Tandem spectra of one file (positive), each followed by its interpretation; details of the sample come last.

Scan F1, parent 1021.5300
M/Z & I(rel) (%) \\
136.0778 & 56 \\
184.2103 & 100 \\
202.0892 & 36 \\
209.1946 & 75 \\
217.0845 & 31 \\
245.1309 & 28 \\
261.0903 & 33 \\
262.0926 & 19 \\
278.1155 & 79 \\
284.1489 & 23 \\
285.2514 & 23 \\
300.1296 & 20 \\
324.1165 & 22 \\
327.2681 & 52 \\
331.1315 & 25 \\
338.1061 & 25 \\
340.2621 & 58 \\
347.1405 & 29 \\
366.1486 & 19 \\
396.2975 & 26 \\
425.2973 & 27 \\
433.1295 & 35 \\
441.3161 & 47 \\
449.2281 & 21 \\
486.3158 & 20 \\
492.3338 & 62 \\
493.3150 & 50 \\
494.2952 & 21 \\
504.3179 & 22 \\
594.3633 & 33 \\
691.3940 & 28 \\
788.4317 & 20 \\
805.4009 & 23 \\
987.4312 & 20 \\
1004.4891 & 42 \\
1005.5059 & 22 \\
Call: Peaks explained: 1004.4891 C46H70N9O16+, 338.1061 C8H16N7O8+, 327.2681 C23H35O+. C46H73N10O16+; most likely C46H72N10O16 as [M+H]+. No structure assigned. Estimated probability 0.74. RT = 1.3 min.
Chance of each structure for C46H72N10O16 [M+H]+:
Bacillopeptin A, CCCCCCCCCCCC1CC(=O)NC(CC(N)=O)C(=O)NC(Cc2ccc(O)cc2)C(=O)NC(CC(N)=O)C(=O)NC(CO)C(=O)NC(CCC(=O)O)C(=O)NC(CO)C(=O)NC(C(C)O)C(=O)N1: 43%
not listed: 57%

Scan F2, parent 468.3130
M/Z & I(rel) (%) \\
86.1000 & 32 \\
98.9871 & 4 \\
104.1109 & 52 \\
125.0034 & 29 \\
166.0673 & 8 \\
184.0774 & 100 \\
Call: Tentative composition C22H47NO7P+. This scan alone may not settle the call. RT = 3.0 min

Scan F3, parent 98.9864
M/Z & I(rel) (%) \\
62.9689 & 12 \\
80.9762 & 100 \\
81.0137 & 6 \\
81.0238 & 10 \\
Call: Likely inorganic or metal-containing ion. Estimated probability 0.65. RT = 2.7 min

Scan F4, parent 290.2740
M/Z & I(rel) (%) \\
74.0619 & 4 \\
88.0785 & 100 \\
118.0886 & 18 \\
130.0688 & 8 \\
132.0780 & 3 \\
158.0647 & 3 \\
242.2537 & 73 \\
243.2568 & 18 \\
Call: Tentative composition C16H36NO3+. Much of the strong signal is not assigned to this ion. RT = 1.1 min

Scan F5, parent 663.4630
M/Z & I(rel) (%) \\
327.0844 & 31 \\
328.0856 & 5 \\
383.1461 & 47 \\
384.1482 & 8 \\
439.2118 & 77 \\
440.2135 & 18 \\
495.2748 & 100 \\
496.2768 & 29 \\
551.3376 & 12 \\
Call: Composition C42H64O4P+; not identified further. This scan alone may not settle the call. Much of the strong signal is not assigned to this ion. RT = 14.1 min

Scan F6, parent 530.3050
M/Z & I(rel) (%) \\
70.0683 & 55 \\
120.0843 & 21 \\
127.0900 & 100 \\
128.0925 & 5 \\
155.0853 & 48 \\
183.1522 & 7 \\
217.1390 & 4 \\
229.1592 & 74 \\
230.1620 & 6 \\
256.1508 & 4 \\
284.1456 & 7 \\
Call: Fragment formulas: 256.1508 C8H22N3O6+, 229.1592 C16H21O+, 155.0853 C12H11+. Composition C27H40N5O6+; not identified further. Much of the strong signal is not assigned to this ion. RT = 0.8 min

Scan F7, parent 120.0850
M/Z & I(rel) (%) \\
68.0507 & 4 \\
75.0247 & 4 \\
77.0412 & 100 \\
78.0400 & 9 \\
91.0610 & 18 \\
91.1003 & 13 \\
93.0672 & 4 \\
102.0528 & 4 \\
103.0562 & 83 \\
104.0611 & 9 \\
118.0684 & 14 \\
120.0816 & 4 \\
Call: Composition C5H14NS+; not identified further. RT = 2.1 min

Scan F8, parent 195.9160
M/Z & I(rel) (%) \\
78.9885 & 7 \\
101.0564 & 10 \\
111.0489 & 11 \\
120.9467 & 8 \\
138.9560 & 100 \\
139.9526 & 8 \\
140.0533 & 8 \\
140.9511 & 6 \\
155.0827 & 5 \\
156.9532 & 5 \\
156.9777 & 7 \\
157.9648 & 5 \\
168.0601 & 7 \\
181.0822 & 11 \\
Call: Likely inorganic or metal-containing ion. Estimated probability 0.80. RT = 5.2 min

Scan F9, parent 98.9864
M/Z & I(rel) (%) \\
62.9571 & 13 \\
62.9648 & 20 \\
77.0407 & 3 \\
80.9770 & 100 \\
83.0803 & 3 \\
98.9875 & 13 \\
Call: Likely inorganic or metal-containing ion. This scan alone may not settle the call. Estimated probability 0.77. RT = 2.2 min

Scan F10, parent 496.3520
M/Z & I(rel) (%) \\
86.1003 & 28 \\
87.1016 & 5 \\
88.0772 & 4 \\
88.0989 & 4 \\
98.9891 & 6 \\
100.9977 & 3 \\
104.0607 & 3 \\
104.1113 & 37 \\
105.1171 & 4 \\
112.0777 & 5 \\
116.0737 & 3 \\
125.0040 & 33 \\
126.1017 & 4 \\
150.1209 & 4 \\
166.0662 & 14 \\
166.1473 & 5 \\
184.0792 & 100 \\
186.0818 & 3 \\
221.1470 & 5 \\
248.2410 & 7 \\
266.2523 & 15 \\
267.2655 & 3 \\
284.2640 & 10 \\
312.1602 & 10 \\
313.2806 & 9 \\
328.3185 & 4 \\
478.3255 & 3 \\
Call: Tentative composition C24H50NO9+. The call may need more than this one scan. Much of the strong signal is not assigned to this ion. RT = 4.6 min

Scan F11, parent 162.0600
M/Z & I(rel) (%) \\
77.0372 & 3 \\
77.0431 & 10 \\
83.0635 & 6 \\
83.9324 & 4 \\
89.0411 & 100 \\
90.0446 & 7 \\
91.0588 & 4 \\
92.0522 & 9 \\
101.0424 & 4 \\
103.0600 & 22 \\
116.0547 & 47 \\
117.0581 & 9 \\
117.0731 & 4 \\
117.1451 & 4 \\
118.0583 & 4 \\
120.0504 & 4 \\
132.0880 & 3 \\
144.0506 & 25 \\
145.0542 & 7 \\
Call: Main product ions: 101.0424 C5H9S+, 92.0522 C3H10NS+, 89.0411 C4H9S+. Composition C6H12NO2S+; not identified further. RT = 2.0 min

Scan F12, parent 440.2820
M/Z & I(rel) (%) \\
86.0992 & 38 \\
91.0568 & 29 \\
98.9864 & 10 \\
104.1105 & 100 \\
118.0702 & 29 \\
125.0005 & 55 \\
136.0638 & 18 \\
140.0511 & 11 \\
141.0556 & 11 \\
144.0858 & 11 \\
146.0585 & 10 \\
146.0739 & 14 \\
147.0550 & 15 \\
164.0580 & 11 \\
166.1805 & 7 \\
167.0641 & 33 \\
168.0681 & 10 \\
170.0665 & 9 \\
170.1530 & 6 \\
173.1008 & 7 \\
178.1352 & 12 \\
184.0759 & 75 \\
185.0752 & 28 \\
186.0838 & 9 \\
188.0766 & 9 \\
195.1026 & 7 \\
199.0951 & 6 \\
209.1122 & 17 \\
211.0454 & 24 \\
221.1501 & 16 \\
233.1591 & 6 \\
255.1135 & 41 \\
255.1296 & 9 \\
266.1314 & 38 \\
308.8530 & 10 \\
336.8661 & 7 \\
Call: Main product ions: 184.0759 C12H10NO+, 141.0556 C7H9O3+, 125.0005 C2H6O4P+. Tentative composition C20H43NO7P+. Much of the strong signal is not assigned to this ion. RT = 1.9 min

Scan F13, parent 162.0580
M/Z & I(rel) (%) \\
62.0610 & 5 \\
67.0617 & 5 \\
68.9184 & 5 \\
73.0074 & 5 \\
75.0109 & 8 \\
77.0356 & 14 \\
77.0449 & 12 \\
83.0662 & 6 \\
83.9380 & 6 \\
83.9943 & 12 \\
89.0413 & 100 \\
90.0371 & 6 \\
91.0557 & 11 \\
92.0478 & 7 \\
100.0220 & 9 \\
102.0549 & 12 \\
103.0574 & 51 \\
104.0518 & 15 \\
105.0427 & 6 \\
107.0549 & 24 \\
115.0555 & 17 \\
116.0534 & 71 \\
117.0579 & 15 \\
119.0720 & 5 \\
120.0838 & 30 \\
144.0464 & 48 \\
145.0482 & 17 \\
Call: Neutral losses: H2O to 144.0464. Tentative composition C6H12NO2S+. Estimated probability 0.62. RT = 2.0 min
